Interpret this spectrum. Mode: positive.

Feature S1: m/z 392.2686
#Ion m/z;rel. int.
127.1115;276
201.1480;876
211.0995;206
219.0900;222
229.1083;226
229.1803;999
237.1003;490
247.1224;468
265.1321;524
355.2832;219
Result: By mass alone: 127.1115 C8H15O+. Retention time: 8.3 min.

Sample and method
Organism: Homo sapiens
MS platform: maXis
Study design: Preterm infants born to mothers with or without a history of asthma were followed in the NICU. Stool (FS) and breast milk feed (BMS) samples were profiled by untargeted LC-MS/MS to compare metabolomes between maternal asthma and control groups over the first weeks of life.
Sample: clinical group: preterm infant; material: milk feed; method: C18 RP-UHPLC, positive mode, Bruker maXis
Data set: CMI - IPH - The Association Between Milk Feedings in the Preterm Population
